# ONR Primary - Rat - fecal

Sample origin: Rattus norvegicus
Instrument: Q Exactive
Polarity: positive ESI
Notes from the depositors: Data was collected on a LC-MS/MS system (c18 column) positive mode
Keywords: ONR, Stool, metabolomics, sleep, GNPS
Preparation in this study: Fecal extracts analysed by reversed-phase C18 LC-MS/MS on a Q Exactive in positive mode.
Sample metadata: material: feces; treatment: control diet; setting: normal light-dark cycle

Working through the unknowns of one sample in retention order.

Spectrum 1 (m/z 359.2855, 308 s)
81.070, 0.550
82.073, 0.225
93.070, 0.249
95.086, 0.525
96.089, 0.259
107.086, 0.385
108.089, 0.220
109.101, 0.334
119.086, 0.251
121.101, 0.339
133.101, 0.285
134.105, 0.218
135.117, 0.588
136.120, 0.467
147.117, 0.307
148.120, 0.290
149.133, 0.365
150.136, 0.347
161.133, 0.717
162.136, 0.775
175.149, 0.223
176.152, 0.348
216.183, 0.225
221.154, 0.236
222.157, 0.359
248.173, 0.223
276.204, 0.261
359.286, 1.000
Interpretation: By mass alone: 149.133 C11H17+, 147.117 C11H15+, 135.117 C10H15+, 133.101 C10H13+, 121.101 C9H13+, 119.086 C9H11+, 109.101 C8H13+, 107.086 C8H11+, 95.086 C7H11+, 93.070 C7H9+, 81.070 C6H9+. No confident formula. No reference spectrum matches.

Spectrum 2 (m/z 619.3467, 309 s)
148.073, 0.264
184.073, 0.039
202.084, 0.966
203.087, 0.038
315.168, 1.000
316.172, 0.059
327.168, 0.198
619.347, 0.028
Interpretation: Likely Stercobilinogen, CCC1C(=O)NC(Cc2[nH]c(Cc3[nH]c(CC4NC(=O)C(C)C4CC)c(C)c3CCC(=O)O)c(CCC(=O)O)c2C)C1C (C33H48N4O6, [M+Na]+).
Assigned peaks: 619.347 C33H48N4NaO6+ (precursor); 202.084 C10H13NNaO2+; 148.073 C7H11NNaO+
Candidates for C33H48N4O6 [M+Na]+, with the chance of each: Stercobilinogen, CCC1C(=O)NC(Cc2[nH]c(Cc3[nH]c(CC4NC(=O)C(C)C4CC)c(C)c3CCC(=O)O)c(CCC(=O)O)c2C)C1C 77%; other 23%

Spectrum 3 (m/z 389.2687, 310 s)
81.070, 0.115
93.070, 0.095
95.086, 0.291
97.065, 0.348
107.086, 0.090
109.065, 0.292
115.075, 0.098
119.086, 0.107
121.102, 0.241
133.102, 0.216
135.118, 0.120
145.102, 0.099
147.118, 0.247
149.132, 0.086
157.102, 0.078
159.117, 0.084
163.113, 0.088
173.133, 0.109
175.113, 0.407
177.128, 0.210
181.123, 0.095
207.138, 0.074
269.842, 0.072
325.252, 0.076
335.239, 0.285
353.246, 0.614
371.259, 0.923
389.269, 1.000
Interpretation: Tentatively 7alpha-hydroxy-3-oxochol-4-en-24-oate, CC(CCC(=O)O)C1CCC2C3C(O)CC4=CC(=O)CCC4(C)C3CCC12C (C24H36O4, [M+H]+). Class: Steroids and steroid derivatives.
Assigned peaks: 389.269 C24H37O4+ (precursor); 371.259 C24H35O3+ (loss of H2O); 335.239 C24H31O+ (loss of 3 H2O); 325.252 C23H33O+ (loss of CH2O2 + H2O); 207.138 C13H19O2+ (loss of C11H18O2); 181.123 C11H17O2+; 177.128 C12H17O+; 175.113 C12H15O+; 173.133 C13H17+; 163.113 C11H15O+; 159.117 C12H15+; 157.102 C12H13+; 149.132 C11H17+; 147.118 C11H15+; 145.102 C11H13+; 135.118 C10H15+; 133.102 C10H13+; 121.102 C9H13+; 119.086 C9H11+; 115.075 C6H11O2+; 109.065 C7H9O+; 107.086 C8H11+; 97.065 C6H9O+; 95.086 C7H11+; 93.070 C7H9+; 81.070 C6H9+
Candidates for C24H36O4 [M+H]+, with the chance of each: 7alpha-hydroxy-3-oxochol-4-en-24-oate, CC(CCC(=O)O)C1CCC2C3C(O)CC4=CC(=O)CCC4(C)C3CCC12C 54%; 6beta-Hydroxy-3-oxochol-4-en-24-oic Acid, CC(CCC(=O)O)C1CCC2C3CC(O)C4=CC(=O)CCC4(C)C3CCC12C 10%; CC(CCC(=O)O)C1CCC2C3CCC4=CC(=O)CCC4(C)C3(O)CCC12C 5%; other 31%

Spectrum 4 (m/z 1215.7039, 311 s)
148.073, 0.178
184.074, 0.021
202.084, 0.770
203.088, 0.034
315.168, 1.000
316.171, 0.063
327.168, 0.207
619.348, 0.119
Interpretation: Tentative composition C66H96N8NaO12+.
Assigned peaks: 148.073 C7H11NNaO+
Candidates for C33H48N4O6 [2M+Na]+, with the chance of each: Stercobilinogen, CCC1C(=O)NC(Cc2[nH]c(Cc3[nH]c(CC4NC(=O)C(C)C4CC)c(C)c3CCC(=O)O)c(CCC(=O)O)c2C)C1C 30%; other 70%

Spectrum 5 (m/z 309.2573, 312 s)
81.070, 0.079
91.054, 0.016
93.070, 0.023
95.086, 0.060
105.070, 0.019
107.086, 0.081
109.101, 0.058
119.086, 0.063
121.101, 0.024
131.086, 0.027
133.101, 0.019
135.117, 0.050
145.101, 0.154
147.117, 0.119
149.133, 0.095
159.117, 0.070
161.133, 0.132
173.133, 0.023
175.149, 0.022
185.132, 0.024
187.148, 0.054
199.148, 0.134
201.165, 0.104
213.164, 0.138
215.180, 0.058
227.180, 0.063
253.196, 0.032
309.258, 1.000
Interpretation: Tentative composition C23H33+. This scan alone may not settle the call.
Assigned peaks: 309.258 C23H33+ (precursor); 253.196 C19H25+ (loss of C4H8); 227.180 C17H23+ (loss of C6H10); 215.180 C16H23+ (loss of C7H10); 213.164 C16H21+ (loss of C7H12); 201.165 C15H21+ (loss of C8H12); 199.148 C15H19+ (loss of C8H14); 187.148 C14H19+ (loss of C9H14); 185.132 C14H17+ (loss of C9H16); 175.149 C13H19+ (loss of C10H14); 173.133 C13H17+ (loss of C10H16); 161.133 C12H17+ (loss of C11H16); 159.117 C12H15+ (loss of C11H18); 149.133 C11H17+ (loss of C12H16); 147.117 C11H15+ (loss of C12H18); 145.101 C11H13+ (loss of C12H20); 135.117 C10H15+ (loss of C13H18); 133.101 C10H13+ (loss of C13H20); 131.086 C10H11+ (loss of C13H22); 121.101 C9H13+ (loss of C14H20); 119.086 C9H11+ (loss of C14H22); 109.101 C8H13+; 107.086 C8H11+; 105.070 C8H9+; 95.086 C7H11+; 93.070 C7H9+; 91.054 C7H7+; 81.070 C6H9+

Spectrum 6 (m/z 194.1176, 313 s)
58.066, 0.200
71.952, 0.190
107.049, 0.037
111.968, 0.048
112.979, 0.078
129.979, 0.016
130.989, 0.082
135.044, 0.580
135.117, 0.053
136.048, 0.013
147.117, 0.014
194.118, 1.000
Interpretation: Ion C11H16NO2+, likely [M]+ of C11H16NO2; structure open.
Assigned peaks: 194.118 C11H16NO2+ (precursor); 135.117 C10H15+ (loss of CHNO2); 135.044 C8H7O2+ (loss of C3H9N); 107.049 C7H7O+ (loss of C4H9NO); 58.066 C3H8N+ (loss of C8H8O2)
Candidates for C11H16NO2 [M]+, with the chance of each: (4-carboxyphenyl)methyl-trimethylazanium, C[N+](C)(C)Cc1ccc(C(=O)O)cc1 48%; (3-carboxyphenyl)methyl-trimethylazanium, C[N+](C)(C)Cc1cccc(C(=O)O)c1 3%; other 49%

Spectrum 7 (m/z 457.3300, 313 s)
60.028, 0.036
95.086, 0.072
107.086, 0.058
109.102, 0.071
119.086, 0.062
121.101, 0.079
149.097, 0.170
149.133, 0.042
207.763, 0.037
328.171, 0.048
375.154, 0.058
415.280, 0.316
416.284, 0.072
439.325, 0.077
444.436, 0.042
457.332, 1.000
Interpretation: Tentative composition C29H45O4+. This scan alone may not settle the call.

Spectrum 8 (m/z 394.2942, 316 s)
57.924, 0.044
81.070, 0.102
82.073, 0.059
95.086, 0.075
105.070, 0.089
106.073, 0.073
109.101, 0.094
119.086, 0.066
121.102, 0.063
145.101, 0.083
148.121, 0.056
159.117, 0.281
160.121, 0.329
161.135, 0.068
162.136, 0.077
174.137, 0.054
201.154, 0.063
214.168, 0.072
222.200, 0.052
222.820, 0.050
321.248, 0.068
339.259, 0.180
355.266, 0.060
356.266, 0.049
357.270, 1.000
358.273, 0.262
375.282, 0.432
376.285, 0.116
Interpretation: By mass alone: 159.117 C12H15+, 145.101 C11H13+, 119.086 C9H11+, 109.101 C8H13+, 105.070 C8H9+, 95.086 C7H11+, 81.070 C6H9+. No confident formula. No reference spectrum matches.

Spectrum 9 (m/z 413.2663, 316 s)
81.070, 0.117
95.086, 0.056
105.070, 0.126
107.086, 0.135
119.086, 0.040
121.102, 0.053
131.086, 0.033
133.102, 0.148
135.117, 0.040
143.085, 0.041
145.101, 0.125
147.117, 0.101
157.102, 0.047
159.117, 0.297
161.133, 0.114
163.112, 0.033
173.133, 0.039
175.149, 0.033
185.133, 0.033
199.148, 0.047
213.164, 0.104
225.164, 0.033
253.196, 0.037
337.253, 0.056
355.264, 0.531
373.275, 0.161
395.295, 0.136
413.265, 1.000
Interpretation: Ion C24H38NaO4+, likely [M+Na]+ of C24H38O4; structure open.
Assigned peaks: 413.265 C24H38NaO4+ (precursor); 373.275 C24H37O3+ (loss of HNaO); 355.264 C24H35O2+ (loss of H3NaO2); 337.253 C24H33O+ (loss of H5NaO3); 253.196 C19H25+ (loss of C5H13NaO4); 225.164 C17H21+ (loss of C7H17NaO4); 213.164 C16H21+; 199.148 C15H19+; 185.133 C14H17+; 175.149 C13H19+; 173.133 C13H17+; 163.112 C11H15O+; 161.133 C12H17+; 159.117 C12H15+; 157.102 C12H13+; 147.117 C11H15+; 145.101 C11H13+; 143.085 C11H11+; 135.117 C10H15+; 133.102 C10H13+; 131.086 C10H11+; 121.102 C9H13+; 119.086 C9H11+; 107.086 C8H11+; 105.070 C8H9+; 95.086 C7H11+; 81.070 C6H9+
Candidates for C24H38O4 [M+Na]+, with the chance of each: Apocholic acid, CC(CCC(=O)O)C1CCC2=C3CCC4CC(O)CCC4(C)C3CC(O)C21C 21%; 3a,7k-chenodeoxy-cholic-acid, CC(CCC(=O)O)C1CCC2C3C(=O)CC4CC(O)CCC4(C)C3CCC12C 19%; 6beta-Hydroxy-3-oxo-5beta-cholan-24-oic Acid, CC(CCC(=O)O)C1CCC2C3CC(O)C4CC(=O)CCC4(C)C3CCC12C 6%; 3beta-Hydroxy-11-oxo-5beta-cholan-24-oic Acid, CC(CCC(=O)O)C1CCC2C3CCC4CC(O)CCC4(C)C3C(=O)CC12C 6%; other 48%

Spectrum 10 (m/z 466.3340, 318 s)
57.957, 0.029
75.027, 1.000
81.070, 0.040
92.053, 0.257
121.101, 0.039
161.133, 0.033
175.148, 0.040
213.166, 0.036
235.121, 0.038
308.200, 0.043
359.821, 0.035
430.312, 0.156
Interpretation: [M+H]+ of C27H47NO3S; a weak lead is CSCCNC(=O)CCC(C)C1CCC2C3C(O)CC4CC(O)CCC4(C)C3CCC12C or something close to it. Class: Steroids and steroid derivatives.
Assigned peaks: 92.053 C3H10NS+; 75.027 C3H7S+
Candidates for C27H47NO3S [M+H]+, with the chance of each: CSCCNC(=O)CCC(C)C1CCC2C3C(O)CC4CC(O)CCC4(C)C3CCC12C 20%; CSCCNC(=O)CCC(C)C1CCC2C3CCC4CC(O)CCC4(C)C3CC(O)C12C 8%; CSCCNC(=O)CCC(C)C1CCC2C3CC(O)C4CC(O)CCC4(C)C3CCC12C (in silico) 5%; other 67%

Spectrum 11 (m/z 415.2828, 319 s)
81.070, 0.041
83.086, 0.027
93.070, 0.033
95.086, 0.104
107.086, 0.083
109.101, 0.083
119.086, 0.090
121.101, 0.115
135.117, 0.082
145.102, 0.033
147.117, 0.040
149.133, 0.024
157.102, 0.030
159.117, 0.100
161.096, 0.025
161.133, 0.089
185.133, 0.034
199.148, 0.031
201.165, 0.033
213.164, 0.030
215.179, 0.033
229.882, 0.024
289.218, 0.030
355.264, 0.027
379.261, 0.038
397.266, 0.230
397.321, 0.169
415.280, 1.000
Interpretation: Ion formula C24H40NaO4+; adduct and structure open.
Assigned peaks: 415.280 C24H40NaO4+ (precursor); 355.264 C24H35O2+ (loss of H5NaO2); 289.218 C19H29O2+ (loss of C5H11NaO2); 215.179 C16H23+; 213.164 C16H21+; 201.165 C15H21+; 199.148 C15H19+; 185.133 C14H17+; 161.133 C12H17+; 161.096 C11H13O+; 159.117 C12H15+; 157.102 C12H13+; 149.133 C11H17+; 147.117 C11H15+; 145.102 C11H13+; 135.117 C10H15+; 121.101 C9H13+; 119.086 C9H11+; 109.101 C8H13+; 107.086 C8H11+; 95.086 C7H11+; 93.070 C7H9+; 83.086 C6H11+; 81.070 C6H9+

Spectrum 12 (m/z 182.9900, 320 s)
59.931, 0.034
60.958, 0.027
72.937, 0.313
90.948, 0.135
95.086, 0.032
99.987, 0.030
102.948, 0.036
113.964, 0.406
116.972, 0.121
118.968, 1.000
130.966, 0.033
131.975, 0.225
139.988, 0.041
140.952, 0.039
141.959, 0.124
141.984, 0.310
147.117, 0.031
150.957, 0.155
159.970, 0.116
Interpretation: Likely inorganic or metal-containing ion.

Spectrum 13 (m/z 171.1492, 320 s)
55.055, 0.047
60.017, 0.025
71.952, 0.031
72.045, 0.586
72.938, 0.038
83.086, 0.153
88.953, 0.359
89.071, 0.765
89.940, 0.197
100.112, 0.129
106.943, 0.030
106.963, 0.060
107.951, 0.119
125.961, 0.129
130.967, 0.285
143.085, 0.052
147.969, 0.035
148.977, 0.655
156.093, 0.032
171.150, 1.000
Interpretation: Ion C9H19N2O+, likely [M+H]+ of C9H18N2O; structure open.

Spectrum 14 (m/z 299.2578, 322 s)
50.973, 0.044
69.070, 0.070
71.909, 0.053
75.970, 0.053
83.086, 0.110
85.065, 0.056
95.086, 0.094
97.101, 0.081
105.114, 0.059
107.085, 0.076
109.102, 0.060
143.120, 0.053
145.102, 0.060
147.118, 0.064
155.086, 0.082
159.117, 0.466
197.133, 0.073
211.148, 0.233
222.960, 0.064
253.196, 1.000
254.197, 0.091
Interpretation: Tentative composition C18H35O3+. Much of the strong signal is not assigned to this ion.

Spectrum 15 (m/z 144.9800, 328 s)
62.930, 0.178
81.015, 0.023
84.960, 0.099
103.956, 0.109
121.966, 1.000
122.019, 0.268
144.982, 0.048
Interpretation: Likely inorganic or metal-containing ion.

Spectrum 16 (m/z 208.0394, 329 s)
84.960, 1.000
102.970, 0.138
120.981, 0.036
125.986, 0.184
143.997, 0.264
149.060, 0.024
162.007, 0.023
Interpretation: Likely calcium adduct ion: CaC7H10N3O2+.

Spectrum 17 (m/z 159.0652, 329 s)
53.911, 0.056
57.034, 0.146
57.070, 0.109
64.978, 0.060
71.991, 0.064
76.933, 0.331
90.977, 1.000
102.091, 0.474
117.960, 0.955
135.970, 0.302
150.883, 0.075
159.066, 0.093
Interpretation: Likely inorganic or metal-containing ion.

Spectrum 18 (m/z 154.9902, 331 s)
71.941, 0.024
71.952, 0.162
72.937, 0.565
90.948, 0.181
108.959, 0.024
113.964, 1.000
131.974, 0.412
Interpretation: Likely inorganic or metal-containing ion.

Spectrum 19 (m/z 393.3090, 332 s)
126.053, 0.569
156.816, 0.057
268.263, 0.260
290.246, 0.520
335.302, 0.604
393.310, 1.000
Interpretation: Likely Myristamidopropyl betaine, CCCCCCCCCCCCCC(=O)NCCC[N+](C)(C)CC(=O)[O-] or a close isomer (C21H42N2O3, [M+Na]+). Class: Carboxylic acids and derivatives.
Assigned peaks: 393.310 C21H42N2NaO3+ (precursor); 335.302 C19H40N2NaO+ (loss of C2H2O2); 290.246 C17H33NNaO+ (loss of C4H9NO2); 126.053 C4H9NNaO2+
Candidates for C21H42N2O3 [M+Na]+, with the chance of each: Myristamidopropyl betaine, CCCCCCCCCCCCCC(=O)NCCC[N+](C)(C)CC(=O)[O-] 74%; other 26%
